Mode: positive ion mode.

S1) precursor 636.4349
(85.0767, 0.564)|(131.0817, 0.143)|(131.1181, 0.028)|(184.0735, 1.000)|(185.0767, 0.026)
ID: Fragments with one fitting formula: 131.0817 C5H11N2O2+, 85.0767 C4H9N2+. Observed at 770 s.

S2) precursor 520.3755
(69.0456, 0.055)|(104.1077, 0.022)|(140.1431, 0.023)|(144.1390, 0.020)|(184.0735, 1.000)|(185.0774, 0.028)|(247.2419, 0.027)|(264.2689, 0.974) C18H34N+|(278.2472, 0.054)|(390.3732, 0.486) C26H48NO+|(404.3509, 0.108)|(408.3838, 0.484) C26H50NO2+|(422.3622, 0.111)|(502.3748, 0.216)
ID: Best ion formula, uncertain: C27H55NO6P+. Estimated probability 0.63. Observed at 771 s.

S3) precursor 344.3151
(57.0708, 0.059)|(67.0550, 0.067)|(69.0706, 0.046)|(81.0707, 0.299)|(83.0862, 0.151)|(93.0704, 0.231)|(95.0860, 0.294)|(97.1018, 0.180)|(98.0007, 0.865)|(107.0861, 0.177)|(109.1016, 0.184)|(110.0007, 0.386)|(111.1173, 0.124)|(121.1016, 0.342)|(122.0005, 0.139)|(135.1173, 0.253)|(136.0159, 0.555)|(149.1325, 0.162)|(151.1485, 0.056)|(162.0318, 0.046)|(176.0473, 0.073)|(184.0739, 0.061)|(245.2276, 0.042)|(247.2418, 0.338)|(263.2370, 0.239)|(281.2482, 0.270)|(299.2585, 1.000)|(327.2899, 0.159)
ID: Mass differences fit NH3 to 327.2899, C2H7N to 299.2585. Fragments with one fitting formula: 135.1173 C10H15+, 121.1016 C9H13+, 111.1173 C8H15+, 109.1016 C8H13+, 107.0861 C8H11+, 97.1018 C7H13+, 95.0860 C7H11+, 93.0704 C7H9+, 83.0862 C6H11+, 81.0707 C6H9+, 67.0550 C5H7+. Observed at 776 s.

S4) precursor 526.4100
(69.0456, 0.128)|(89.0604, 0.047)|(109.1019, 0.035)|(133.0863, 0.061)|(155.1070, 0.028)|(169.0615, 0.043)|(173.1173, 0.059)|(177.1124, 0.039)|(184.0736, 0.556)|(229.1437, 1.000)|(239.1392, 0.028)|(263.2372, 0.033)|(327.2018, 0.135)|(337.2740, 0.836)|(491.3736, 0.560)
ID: Mass differences fit H2O + NH3 to 491.3736. Ranked ion formulas (unconfirmed): C30H56NO6+ (score 0.90, explains 80%). Assuming C30H56NO6+: peaks explained: 491.3736 C30H51O5+, 337.2740 C21H37O3+, 229.1437 C12H21O4+, 173.1173 C9H17O3+. Observed at 788 s.

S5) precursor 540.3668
(89.0605, 0.029)|(133.0860, 0.107) C6H13O3+|(177.1128, 0.024)|(184.0734, 1.000)|(185.0773, 0.067)|(243.1596, 0.112) C13H23O4+|(251.2374, 0.272) C17H31O+|(280.2633, 0.229) C18H34NO+|(298.2740, 0.176) C18H36NO2+|(316.2454, 0.025)|(316.2839, 0.053)|(327.2026, 0.170)|(337.2736, 0.169)|(414.2174, 0.025)|(424.3789, 0.253)|(442.3425, 0.569)|(442.3906, 0.788) C26H52NO4+ (loss of H3PO4)|(505.3883, 0.100)|(522.3567, 0.149) C26H53NO7P+ (loss of H2O)|(540.3726, 0.155) precursor
ID: Likely formula C26H54NO8P ([M+H]+, ion C26H55NO8P+). Estimated probability 0.79. Observed at 790 s.

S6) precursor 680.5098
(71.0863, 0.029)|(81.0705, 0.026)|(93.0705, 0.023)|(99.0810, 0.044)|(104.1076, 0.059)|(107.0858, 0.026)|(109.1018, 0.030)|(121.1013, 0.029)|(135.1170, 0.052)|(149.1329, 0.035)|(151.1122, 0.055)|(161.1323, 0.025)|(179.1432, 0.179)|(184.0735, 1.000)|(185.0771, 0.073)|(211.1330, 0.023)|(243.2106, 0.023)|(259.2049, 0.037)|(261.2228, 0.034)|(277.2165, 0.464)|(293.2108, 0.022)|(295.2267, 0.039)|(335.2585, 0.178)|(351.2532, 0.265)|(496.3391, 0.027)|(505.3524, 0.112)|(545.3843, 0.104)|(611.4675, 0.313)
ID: Fragments with one fitting formula: 151.1122 C10H15O+, 135.1170 C10H15+, 104.1076 C5H14NO+. Observed at 807 s.

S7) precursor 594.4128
(70.9132, 0.036)|(70.9174, 0.063)|(122.0007, 0.043) C2H5NO3P+|(140.0107, 0.108) C2H7NO4P+|(184.0735, 1.000)|(185.0773, 0.040)|(254.1762, 0.050) C14H24NO3+|(266.1164, 0.034)|(280.2642, 0.034)|(406.3686, 0.195) C26H48NO2+|(440.3730, 0.056) C26H50NO4+|(504.3467, 0.070) C26H51NO6P+ (loss of C4H10O2)
ID: Likely the lipid PC 22:0 (C30H60NO8P, [M+H]+). Estimated probability 0.83. Observed at 819 s.

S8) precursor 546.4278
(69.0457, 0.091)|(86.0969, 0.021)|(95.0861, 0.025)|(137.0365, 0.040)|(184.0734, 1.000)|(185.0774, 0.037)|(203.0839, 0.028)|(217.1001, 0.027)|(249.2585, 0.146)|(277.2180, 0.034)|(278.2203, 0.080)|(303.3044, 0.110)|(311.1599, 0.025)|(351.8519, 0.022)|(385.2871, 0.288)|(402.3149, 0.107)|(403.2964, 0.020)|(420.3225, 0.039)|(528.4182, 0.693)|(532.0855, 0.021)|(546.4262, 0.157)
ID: Mass differences fit H2O to 528.4182. Ranked ion formulas (unconfirmed): C30H61NO5P+ (score 0.52, explains 74%). The first would be C30H60NO5P as [M+H]+. Assuming C30H61NO5P+: main product ions: 528.4182 C30H59NO4P+, 402.3149 C22H45NO3P+, 385.2871 C22H42O3P+, 303.3044 C22H39+, 249.2585 C18H33+, 137.0365 C4H10O3P+. Observed at 821 s.

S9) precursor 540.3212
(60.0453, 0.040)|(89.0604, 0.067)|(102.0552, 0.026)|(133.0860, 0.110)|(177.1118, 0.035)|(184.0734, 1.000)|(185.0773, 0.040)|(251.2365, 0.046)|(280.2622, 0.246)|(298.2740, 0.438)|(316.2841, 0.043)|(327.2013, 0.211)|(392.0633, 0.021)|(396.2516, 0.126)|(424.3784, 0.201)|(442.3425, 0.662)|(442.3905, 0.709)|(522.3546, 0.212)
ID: Fragments with one fitting formula: 133.0860 C6H13O3+, 89.0604 C4H9O2+. Observed at 838 s.

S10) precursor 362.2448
(71.0310, 0.316)|(93.0709, 0.033)|(197.1646, 0.027)|(264.2689, 1.000) C18H34N+ (loss of H3PO4)|(271.0996, 0.039)|(323.7969, 0.029)|(362.2459, 0.223) precursor
ID: Best ion formula, uncertain: C18H37NO4P+. Estimated probability 0.90. Observed at 846 s.

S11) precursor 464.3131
(57.0709, 0.072) C4H9+|(71.0863, 0.039)|(102.0917, 0.066) C5H12NO+|(102.9702, 0.049)|(184.0736, 0.542)|(264.2689, 0.384) C18H34N+|(265.2538, 0.068) C18H33O+|(348.3269, 1.000)|(361.0277, 0.241)|(366.3376, 0.546) C23H44NO2+ (loss of H3PO4)|(369.3651, 0.055)|(431.0887, 0.424)|(446.3037, 0.668) C23H45NO5P+ (loss of H2O)|(447.1171, 0.107)|(464.3158, 0.060) precursor
ID: Ion formula C23H47NO6P+; adduct and structure open. Estimated probability 1.00. Observed at 850 s.

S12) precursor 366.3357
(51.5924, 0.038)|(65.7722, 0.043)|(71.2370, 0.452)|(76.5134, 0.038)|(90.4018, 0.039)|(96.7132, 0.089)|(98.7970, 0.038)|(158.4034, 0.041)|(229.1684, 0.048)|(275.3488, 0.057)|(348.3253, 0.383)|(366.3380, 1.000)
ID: Ion formula C23H44NO2+; adduct and structure open. This scan alone may not settle the call. Observed at 870 s.

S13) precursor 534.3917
(66.0034, 0.021)|(69.0455, 0.028)|(70.9946, 0.040)|(71.0008, 0.023)|(104.1075, 0.081) C5H14NO+|(184.0735, 1.000)|(185.0773, 0.028)|(196.1708, 0.020)|(249.7598, 0.025)|(256.2868, 0.023)|(264.2685, 0.583) C18H34N+|(292.3001, 0.863) C20H38N+|(418.4048, 0.539)|(436.4171, 0.383) C28H54NO2+ (loss of H3PO4)|(442.3748, 0.022)|(512.7540, 0.025)|(516.3814, 0.423) C28H55NO5P+ (loss of H2O)
ID: Tentatively the lipid CerP 28:1;O2 (C28H56NO6P, [M+H]+). Estimated probability 0.60. Observed at 877 s.

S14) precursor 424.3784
(60.0453, 0.020)|(71.0865, 0.021)|(89.0603, 0.026)|(127.1119, 0.023)|(133.0861, 0.072)|(144.1385, 0.121) C8H18NO+|(184.0732, 0.162)|(186.1492, 0.064) C10H20NO2+|(206.1259, 0.014)|(239.1489, 0.190)|(252.2690, 0.108) C17H34N+|(262.2530, 0.043) C18H32N+|(263.2376, 0.022)|(280.2637, 0.688) C18H34NO+|(281.2465, 0.026)|(406.3668, 0.139)|(424.3787, 1.000) precursor
ID: Tentatively the lipid Cer 26:2;O2 (C26H49NO3, [M+H]+). Estimated probability 0.64. Observed at 885 s.

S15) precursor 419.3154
(57.0708, 0.136) C4H9+|(70.9090, 1.000)|(71.0864, 0.374) C5H11+|(85.1021, 0.318) C6H13+|(130.0388, 0.059)|(149.0240, 0.368) C8H5O3+|(163.8485, 0.066)|(198.9242, 0.063)|(243.2164, 0.065)|(276.2075, 0.066)
ID: Likely formula C26H42O4 ([M+H]+, ion C26H43O4+). Estimated probability 0.96. Observed at 914 s.
Ranked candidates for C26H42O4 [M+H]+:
Maxacalcitol, C=C1C(=CC=C2CCCC3(C)C2CCC3C(C)OCCC(C)(C)O)CC(O)CC1O, p=0.49
Diisononyl phthalate, CC(C)CCCCCCOC(=O)c1ccccc1C(=O)OCCCCCCC(C)C, p=0.07
Octyl decyl phthalate, CCCCCCCCCCOC(=O)c1ccccc1C(=O)OCCCCCCCC, p=0.07
Dinonyl phthalate, CCCCCCCCCOC(=O)c1ccccc1C(=O)OCCCCCCCCC, p=0.03
none of these, p=0.34

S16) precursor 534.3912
(73.9384, 0.034)|(104.1078, 0.060) C5H14NO+|(149.9304, 0.032)|(184.0735, 1.000)|(223.1145, 0.032)|(224.8292, 0.032)|(264.2694, 0.487) C18H34N+|(267.2491, 0.031)|(276.1456, 0.034)|(292.3002, 0.646) C20H38N+|(405.2990, 0.039)|(418.4038, 0.335)|(428.7029, 0.038)|(436.4154, 0.190) C28H54NO2+ (loss of H3PO4)|(516.3849, 0.231)
ID: Tentatively the lipid CerP 28:1;O2 (C28H56NO6P, [M+H]+). Estimated probability 0.60. Observed at 915 s.

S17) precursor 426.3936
(70.9816, 0.024)|(184.0731, 0.045)|(206.1990, 0.027)|(264.2687, 1.000) C18H34N+|(282.2784, 0.054)|(300.2457, 0.131)|(333.1096, 0.029)|(408.3848, 0.132) C26H50NO2+ (loss of H2O)|(412.3459, 0.033)
ID: Likely formula C26H51NO3 ([M+H]+, ion C26H52NO3+). Estimated probability 0.97. Observed at 916 s.

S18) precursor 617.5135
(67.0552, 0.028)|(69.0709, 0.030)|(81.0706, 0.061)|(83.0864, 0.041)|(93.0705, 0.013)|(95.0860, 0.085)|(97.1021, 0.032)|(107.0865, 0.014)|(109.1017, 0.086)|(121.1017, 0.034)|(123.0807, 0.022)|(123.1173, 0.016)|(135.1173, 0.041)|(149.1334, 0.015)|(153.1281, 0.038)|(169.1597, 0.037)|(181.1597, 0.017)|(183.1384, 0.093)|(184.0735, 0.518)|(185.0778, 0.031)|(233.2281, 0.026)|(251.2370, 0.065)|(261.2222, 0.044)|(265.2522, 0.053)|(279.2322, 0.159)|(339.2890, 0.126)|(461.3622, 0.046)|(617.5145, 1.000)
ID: Fragments with one fitting formula: 169.1597 C11H21O+, 153.1281 C10H17O+, 135.1173 C10H15+, 121.1017 C9H13+, 109.1017 C8H13+, 95.0860 C7H11+, 81.0706 C6H9+. Observed at 921 s.

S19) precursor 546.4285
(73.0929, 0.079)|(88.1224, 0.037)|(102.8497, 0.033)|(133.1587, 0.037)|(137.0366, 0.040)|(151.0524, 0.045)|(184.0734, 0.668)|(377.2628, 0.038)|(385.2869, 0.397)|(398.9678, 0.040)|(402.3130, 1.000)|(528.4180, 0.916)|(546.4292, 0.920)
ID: Mass differences fit H2O to 528.4180. Ranked ion formulas (unconfirmed): C30H61NO5P+ (score 0.85, explains 75%). The first would be C30H60NO5P as [M+H]+. Assuming C30H61NO5P+: fragments: 528.4180 C30H59NO4P+, 402.3130 C22H45NO3P+, 385.2869 C22H42O3P+, 151.0524 C5H12O3P+, 137.0366 C4H10O3P+. Observed at 923 s.

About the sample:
MS platform: Q Exactive
Study design: LC-MS/MS data from mouse whole brain lipid extracts and lipid standard mixes were acquired to support FDR-controlled metabolite annotation for imaging mass spectrometry. The runs differ mainly in collision energy and sample type (brain extract vs standard mix).
Material: lipid standard mix
Method: reverse phase LC, Q Exactive, positive mode
Run type: standard
Project: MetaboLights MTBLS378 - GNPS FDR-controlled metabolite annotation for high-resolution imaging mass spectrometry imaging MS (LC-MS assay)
